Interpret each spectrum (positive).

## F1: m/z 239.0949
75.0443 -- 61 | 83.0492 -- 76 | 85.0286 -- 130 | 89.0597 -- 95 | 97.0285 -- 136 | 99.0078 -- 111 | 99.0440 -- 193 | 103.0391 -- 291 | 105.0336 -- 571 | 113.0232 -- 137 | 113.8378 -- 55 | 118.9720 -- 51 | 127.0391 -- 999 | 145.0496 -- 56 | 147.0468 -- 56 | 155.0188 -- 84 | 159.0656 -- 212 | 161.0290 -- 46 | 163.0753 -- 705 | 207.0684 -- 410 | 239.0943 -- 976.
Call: Losses from the precursor: CH4O to 207.0684. Fragments with one fitting formula: 103.0391 C4H7O3+, 89.0597 C4H9O2+, 83.0492 C5H7O+, 75.0443 C3H7O2+. No confident formula. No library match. RT = 38 s

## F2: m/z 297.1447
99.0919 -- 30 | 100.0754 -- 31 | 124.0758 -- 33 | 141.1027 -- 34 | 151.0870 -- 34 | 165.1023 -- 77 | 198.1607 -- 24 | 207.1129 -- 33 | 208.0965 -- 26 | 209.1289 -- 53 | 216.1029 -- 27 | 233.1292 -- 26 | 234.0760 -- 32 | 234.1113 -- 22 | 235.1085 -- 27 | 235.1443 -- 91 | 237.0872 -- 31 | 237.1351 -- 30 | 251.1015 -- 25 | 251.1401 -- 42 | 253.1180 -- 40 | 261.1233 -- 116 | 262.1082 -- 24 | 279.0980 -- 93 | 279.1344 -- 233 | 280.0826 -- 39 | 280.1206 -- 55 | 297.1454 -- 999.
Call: Tentative composition C14H21N2O5+. Confidence 0.76. RT = 121 s.
Peak formulas, by exact mass: 99.0919: C5H11N2+; 100.0754: C5H10NO+; 124.0758: C7H10NO+; 141.1027: C7H13N2O+; 151.0870: C8H11N2O+; 165.1023: C9H13N2O+; 207.1129: C11H15N2O2+; 208.0965: C11H14NO3+; 209.1289: C11H17N2O2+; 216.1029: C13H14NO2+; 233.1292: C13H17N2O2+; 234.0760: C12H12NO4+; 235.1085: C12H15N2O3+; 235.1443: C13H19N2O2+; 237.0872: C11H13N2O4+; 251.1401: C13H19N2O3+; 253.1180: C12H17N2O4+; 261.1233: C14H17N2O3+; 262.1082: C14H16NO4+; 279.1344: C14H19N2O4+; 297.1454: C14H21N2O5+ (precursor)

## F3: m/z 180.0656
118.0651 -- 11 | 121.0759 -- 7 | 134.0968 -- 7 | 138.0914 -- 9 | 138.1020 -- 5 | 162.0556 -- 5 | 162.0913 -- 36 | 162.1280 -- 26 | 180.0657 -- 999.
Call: Losses from the precursor: H2O to 162.0556. Fragments with one fitting formula: 118.0651 C8H8N+. No confident formula. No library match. RT = 126 s

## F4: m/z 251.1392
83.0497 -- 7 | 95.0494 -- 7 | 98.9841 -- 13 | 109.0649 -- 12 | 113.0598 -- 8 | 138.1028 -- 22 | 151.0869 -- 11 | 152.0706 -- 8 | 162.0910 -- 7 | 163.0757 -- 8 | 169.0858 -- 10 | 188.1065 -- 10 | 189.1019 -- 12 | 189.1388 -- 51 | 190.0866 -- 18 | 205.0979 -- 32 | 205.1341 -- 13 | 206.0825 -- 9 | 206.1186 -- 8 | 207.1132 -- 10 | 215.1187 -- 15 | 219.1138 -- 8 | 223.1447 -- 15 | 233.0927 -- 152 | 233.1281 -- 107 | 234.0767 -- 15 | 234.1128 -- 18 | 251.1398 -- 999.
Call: Ion formula C13H19N2O3+; adduct and structure open. Confidence 0.95. RT = 135 s.
Peak formulas, by exact mass: 83.0497: C5H7O+; 95.0494: C6H7O+; 109.0649: C7H9O+; 113.0598: C6H9O2+; 151.0869: C8H11N2O+; 152.0706: C8H10NO2+; 162.0910: C10H12NO+; 163.0757: C10H11O2+; 169.0858: C9H13O3+; 188.1065: C12H14NO+; 189.1019: C11H13N2O+; 189.1388: C12H17N2+; 190.0866: C11H12NO2+; 205.0979: C11H13N2O2+; 205.1341: C12H17N2O+; 206.1186: C12H16NO2+; 207.1132: C11H15N2O2+; 215.1187: C13H15N2O+; 219.1138: C12H15N2O2+; 223.1447: C12H19N2O2+; 233.1281: C13H17N2O2+; 234.1128: C13H16NO3+; 251.1398: C13H19N2O3+ (precursor)

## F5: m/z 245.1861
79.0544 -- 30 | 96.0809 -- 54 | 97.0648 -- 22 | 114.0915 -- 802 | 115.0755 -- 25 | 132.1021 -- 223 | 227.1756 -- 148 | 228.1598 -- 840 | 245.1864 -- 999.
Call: Likely N-(6-aminohexanoyl)-6-aminohexanoic acid, NCCCCCC(=O)NCCCCCC(=O)O (C12H24N2O3, [M+H]+). Likely class: Fatty Acyls. Confidence 0.74. RT = 138 s.
Peak formulas, by exact mass: 96.0809: C6H10N+; 114.0915: C6H12NO+ (*C(=O)CCCCCN); 132.1021: C6H14NO2+ (*NCCCCCC(=O)O); 227.1756: C12H23N2O2+; 228.1598: C12H22NO3+; 245.1864: C12H25N2O3+ (precursor)
Chance of each structure for C12H24N2O3 [M+H]+: N-(6-aminohexanoyl)-6-aminohexanoic acid, NCCCCCC(=O)NCCCCCC(=O)O (74%); not listed (26%)

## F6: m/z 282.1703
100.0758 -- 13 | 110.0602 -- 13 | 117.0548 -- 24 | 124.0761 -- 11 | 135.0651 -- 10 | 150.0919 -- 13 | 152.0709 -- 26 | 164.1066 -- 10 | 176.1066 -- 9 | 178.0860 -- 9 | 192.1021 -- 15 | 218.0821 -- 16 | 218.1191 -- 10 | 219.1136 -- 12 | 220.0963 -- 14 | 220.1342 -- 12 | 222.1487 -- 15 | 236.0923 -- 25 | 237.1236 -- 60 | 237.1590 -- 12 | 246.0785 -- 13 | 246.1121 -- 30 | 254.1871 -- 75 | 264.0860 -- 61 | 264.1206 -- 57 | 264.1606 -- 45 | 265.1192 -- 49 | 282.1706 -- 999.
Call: Likely formula C15H23NO4 ([M+H]+, ion C15H24NO4+). RT = 146 s

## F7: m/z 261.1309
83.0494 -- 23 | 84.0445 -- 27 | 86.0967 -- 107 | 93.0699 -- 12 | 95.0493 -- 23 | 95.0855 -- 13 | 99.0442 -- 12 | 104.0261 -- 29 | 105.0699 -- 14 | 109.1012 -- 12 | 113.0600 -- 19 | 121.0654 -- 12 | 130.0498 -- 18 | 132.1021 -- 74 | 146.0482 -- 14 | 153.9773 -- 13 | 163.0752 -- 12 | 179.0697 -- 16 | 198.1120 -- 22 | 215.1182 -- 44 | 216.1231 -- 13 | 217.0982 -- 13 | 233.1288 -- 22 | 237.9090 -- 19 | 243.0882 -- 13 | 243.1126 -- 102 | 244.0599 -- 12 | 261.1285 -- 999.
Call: Fragments with one fitting formula: 132.1021 C6H14NO2+, 121.0654 C8H9O+, 109.1012 C8H13+, 105.0699 C8H9+, 95.0855 C7H11+, 95.0493 C6H7O+, 93.0699 C7H9+, 86.0967 C5H12N+, 84.0445 C4H6NO+, 83.0494 C5H7O+. Often a marker: 86.0967 (leucine or isoleucine immonium), 84.0445 (glutamate or glutamine fragment); isomers are possible. No confident formula. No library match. RT = 152 s

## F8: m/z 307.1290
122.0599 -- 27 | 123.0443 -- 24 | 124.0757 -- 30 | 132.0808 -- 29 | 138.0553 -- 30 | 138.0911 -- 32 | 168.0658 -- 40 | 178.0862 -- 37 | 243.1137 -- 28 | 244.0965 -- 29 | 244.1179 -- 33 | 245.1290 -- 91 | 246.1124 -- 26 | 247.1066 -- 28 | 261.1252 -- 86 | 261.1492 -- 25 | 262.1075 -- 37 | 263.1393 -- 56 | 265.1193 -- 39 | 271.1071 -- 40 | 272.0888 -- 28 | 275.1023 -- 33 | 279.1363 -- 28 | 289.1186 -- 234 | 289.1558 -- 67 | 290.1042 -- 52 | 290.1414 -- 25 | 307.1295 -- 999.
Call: Tentative composition C15H19N2O5+. Possibly formed in the source. Confidence 0.64. RT = 160 s.
Peak formulas, by exact mass: 122.0599: C7H8NO+; 123.0443: C7H7O2+; 124.0757: C7H10NO+; 132.0808: C9H10N+; 138.0553: C7H8NO2+; 138.0911: C8H12NO+; 168.0658: C8H10NO3+; 178.0862: C10H12NO2+; 243.1137: C14H15N2O2+; 244.0965: C14H14NO3+; 245.1290: C14H17N2O2+; 246.1124: C14H16NO3+; 262.1075: C14H16NO4+; 263.1393: C14H19N2O3+; 265.1193: C13H17N2O4+; 271.1071: C15H15N2O3+; 275.1023: C14H15N2O4+; 289.1186: C15H17N2O4+; 307.1295: C15H19N2O5+ (precursor)

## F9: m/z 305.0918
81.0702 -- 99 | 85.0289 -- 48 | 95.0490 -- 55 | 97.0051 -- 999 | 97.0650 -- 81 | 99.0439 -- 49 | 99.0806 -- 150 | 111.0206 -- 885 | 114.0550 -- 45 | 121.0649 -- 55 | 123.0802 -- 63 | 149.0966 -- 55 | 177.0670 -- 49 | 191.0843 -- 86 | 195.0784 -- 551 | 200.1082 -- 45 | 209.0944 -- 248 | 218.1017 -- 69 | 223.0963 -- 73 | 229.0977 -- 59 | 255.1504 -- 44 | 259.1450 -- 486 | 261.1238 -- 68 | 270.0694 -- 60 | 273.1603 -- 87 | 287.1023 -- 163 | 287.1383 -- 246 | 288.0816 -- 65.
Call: Tentative composition C9H23O7P2+. Likely class: Organic phosphonic acids and derivatives. Confidence 0.89. RT = 162 s.
Peak formulas, by exact mass: 81.0702: C6H9+; 85.0289: C4H5O2+; 95.0490: C6H7O+; 97.0051: CH6O3P+; 97.0650: C6H9O+; 99.0439: C5H7O2+; 99.0806: C6H11O+; 111.0206: C2H8O3P+; 121.0649: C8H9O+; 123.0802: C8H11O+; 177.0670: C7H14O3P+; 191.0843: C8H16O3P+; 195.0784: C7H16O4P+; 209.0944: C8H18O4P+

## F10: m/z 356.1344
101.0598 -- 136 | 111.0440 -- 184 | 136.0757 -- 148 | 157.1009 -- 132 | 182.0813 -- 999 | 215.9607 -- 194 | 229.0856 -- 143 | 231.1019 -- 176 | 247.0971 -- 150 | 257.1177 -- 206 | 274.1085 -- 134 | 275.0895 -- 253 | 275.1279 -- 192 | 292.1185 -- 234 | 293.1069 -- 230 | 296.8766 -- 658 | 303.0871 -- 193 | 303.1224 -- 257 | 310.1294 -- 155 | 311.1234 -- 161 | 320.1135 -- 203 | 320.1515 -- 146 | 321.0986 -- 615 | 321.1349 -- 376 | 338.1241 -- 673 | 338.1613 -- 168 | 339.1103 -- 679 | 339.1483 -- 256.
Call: Ion formula C16H22NO8+; adduct and structure open. RT = 187 s

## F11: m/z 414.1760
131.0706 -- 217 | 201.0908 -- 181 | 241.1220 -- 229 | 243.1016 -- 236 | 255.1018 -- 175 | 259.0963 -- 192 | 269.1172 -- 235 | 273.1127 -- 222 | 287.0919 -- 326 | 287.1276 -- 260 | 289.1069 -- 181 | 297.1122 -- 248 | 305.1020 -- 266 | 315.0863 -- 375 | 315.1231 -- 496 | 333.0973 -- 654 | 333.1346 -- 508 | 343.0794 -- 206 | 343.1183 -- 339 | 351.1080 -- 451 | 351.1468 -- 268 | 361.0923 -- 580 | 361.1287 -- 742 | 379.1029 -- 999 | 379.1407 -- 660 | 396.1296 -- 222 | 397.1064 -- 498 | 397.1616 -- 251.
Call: Likely formula C19H24O9 ([M+NH4]+, ion C19H28NO9+). Confidence 0.95. RT = 193 s.
Peak formulas, by exact mass: 131.0706: C6H11O3+; 201.0908: C13H13O2+; 241.1220: C16H17O2+; 255.1018: C16H15O3+; 269.1172: C17H17O3+; 273.1127: C16H17O4+; 287.0919: C16H15O5+; 287.1276: C17H19O4+; 289.1069: C16H17O5+; 297.1122: C18H17O4+; 305.1020: C16H17O6+; 315.0863: C17H15O6+; 315.1231: C18H19O5+; 333.0973: C17H17O7+; 333.1346: C18H21O6+; 343.1183: C19H19O6+; 351.1080: C17H19O8+; 361.1287: C19H21O7+

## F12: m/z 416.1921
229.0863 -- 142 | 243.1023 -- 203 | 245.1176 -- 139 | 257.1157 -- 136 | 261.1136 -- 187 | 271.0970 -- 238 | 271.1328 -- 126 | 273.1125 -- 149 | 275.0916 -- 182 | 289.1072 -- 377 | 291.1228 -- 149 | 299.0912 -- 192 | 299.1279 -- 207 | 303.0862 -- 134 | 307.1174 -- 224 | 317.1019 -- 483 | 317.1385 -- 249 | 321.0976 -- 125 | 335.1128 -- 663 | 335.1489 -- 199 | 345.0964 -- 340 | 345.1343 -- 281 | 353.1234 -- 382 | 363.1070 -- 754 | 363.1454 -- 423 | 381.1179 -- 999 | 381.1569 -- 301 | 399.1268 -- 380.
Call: Likely formula C19H26O9 ([M+NH4]+, ion C19H30NO9+). Confidence 0.96. RT = 210 s.
Peak formulas, by exact mass: 271.0970: C16H15O4+; 271.1328: C17H19O3+; 273.1125: C16H17O4+; 289.1072: C16H17O5+; 291.1228: C16H19O5+; 299.0912: C17H15O5+; 299.1279: C18H19O4+; 303.0862: C16H15O6+; 307.1174: C16H19O6+; 317.1019: C17H17O6+; 317.1385: C18H21O5+; 321.0976: C16H17O7+; 335.1128: C17H19O7+; 335.1489: C18H23O6+; 345.1343: C19H21O6+; 353.1234: C17H21O8+

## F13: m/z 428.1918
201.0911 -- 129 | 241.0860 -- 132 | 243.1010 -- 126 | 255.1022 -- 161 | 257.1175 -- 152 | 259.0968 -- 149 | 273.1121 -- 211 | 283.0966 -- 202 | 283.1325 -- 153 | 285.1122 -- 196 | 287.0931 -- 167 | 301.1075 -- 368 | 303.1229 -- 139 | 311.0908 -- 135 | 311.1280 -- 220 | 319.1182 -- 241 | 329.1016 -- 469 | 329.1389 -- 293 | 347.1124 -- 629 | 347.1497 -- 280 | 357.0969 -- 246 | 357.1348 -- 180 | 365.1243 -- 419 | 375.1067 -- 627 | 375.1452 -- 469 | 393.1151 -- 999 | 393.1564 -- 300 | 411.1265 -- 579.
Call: Likely formula C20H26O9 ([M+NH4]+, ion C20H30NO9+). Confidence 0.96. RT = 211 s.
Peak formulas, by exact mass: 201.0911: C13H13O2+; 283.0966: C17H15O4+; 283.1325: C18H19O3+; 285.1122: C17H17O4+; 301.1075: C17H17O5+; 303.1229: C17H19O5+; 311.0908: C18H15O5+; 311.1280: C19H19O4+; 319.1182: C17H19O6+; 329.1016: C18H17O6+; 329.1389: C19H21O5+; 347.1124: C18H19O7+; 347.1497: C19H23O6+; 365.1243: C18H21O8+; 375.1452: C20H23O7+

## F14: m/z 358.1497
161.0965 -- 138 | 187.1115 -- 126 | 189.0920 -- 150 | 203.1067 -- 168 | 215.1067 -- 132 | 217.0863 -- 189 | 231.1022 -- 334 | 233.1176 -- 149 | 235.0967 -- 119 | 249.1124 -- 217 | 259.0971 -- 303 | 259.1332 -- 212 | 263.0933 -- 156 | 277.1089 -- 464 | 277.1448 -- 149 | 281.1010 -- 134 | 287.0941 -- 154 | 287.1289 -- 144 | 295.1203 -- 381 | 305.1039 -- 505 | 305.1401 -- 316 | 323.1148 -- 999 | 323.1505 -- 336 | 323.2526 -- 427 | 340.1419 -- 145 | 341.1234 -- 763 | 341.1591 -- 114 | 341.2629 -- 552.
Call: Ion formula C16H24NO8+; adduct and structure open. This scan alone may not settle the call. RT = 225 s

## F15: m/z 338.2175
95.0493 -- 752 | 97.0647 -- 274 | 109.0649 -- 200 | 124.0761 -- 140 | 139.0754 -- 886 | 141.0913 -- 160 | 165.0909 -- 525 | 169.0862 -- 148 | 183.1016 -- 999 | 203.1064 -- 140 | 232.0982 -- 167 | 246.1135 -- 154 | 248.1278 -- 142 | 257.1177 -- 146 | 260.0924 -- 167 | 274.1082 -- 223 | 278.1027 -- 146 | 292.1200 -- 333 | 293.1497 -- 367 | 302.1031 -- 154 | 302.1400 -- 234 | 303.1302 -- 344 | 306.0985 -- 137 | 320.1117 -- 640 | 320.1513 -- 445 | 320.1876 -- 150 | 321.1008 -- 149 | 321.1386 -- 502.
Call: Tentative composition C15H32NO7+. Another ion of the same compound would help confirm this. RT = 229 s

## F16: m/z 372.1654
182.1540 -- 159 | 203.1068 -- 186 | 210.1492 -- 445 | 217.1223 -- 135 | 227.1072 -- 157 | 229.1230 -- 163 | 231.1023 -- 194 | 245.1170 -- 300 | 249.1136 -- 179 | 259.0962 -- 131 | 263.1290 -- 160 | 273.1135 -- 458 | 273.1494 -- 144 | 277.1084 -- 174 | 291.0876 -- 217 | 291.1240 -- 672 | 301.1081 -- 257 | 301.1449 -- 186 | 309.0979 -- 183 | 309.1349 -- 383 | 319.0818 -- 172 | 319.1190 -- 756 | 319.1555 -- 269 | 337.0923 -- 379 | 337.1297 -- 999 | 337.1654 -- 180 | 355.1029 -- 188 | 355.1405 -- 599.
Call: Ion formula C17H26NO8+; adduct and structure open. RT = 239 s

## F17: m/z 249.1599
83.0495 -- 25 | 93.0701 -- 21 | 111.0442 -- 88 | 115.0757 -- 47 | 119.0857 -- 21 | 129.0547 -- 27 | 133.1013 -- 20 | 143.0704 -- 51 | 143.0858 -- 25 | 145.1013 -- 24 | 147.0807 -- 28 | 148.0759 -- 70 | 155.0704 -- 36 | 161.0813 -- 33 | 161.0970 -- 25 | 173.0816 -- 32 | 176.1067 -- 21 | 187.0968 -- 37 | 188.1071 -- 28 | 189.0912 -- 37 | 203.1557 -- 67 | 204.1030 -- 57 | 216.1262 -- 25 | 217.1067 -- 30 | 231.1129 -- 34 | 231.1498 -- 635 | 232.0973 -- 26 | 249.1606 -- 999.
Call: Likely formula C14H20N2O2 ([M+H]+, ion C14H21N2O2+). Confidence 0.71. RT = 241 s.
Peak formulas, by exact mass: 83.0495: C5H7O+; 111.0442: C6H7O2+; 115.0757: C6H11O2+; 147.0807: C10H11O+; 148.0759: C9H10NO+; 188.1071: C12H14NO+; 189.0912: C12H13O2+; 204.1030: C12H14NO2+; 231.1498: C14H19N2O+; 249.1606: C14H21N2O2+ (precursor)

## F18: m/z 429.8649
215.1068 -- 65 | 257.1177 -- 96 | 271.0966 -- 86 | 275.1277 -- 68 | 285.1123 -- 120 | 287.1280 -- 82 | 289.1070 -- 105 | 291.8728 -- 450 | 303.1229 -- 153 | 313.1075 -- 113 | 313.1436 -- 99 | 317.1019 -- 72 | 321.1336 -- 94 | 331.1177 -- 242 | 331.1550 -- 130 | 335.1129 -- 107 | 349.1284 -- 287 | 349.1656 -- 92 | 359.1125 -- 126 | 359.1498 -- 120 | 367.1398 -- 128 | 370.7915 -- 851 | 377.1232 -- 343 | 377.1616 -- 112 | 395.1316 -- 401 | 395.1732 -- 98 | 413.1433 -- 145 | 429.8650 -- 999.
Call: Losses from the precursor: C3H9N to 370.7915. No confident formula. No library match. RT = 251 s

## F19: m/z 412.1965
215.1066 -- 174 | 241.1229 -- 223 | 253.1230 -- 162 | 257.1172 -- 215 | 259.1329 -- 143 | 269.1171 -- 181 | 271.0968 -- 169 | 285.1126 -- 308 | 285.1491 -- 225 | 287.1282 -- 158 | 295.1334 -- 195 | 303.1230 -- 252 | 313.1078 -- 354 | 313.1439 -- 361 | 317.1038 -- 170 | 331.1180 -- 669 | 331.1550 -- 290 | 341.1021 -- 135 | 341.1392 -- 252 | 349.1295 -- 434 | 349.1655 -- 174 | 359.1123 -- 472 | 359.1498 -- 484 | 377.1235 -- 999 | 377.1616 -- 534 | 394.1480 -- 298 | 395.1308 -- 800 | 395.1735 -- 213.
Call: Likely formula C20H26O8 ([M+NH4]+, ion C20H30NO8+). Confidence 0.95. RT = 253 s.
Peak formulas, by exact mass: 215.1066: C14H15O2+; 253.1230: C17H17O2+; 259.1329: C16H19O3+; 269.1171: C17H17O3+; 285.1126: C17H17O4+; 285.1491: C18H21O3+; 287.1282: C17H19O4+; 295.1334: C19H19O3+; 303.1230: C17H19O5+; 313.1078: C18H17O5+; 313.1439: C19H21O4+; 331.1180: C18H19O6+; 331.1550: C19H23O5+; 341.1392: C20H21O5+; 349.1295: C18H21O7+; 349.1655: C19H25O6+; 359.1498: C20H23O6+

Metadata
Source given for the study: environmental samples
Mass spectrometer: Q Exactive
Study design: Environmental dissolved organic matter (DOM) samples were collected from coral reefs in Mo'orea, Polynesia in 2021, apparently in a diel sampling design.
Material: reef water dissolved organic matter
Setting: coral reef
Title: Moorea2021 Diel PearlJam Recharge
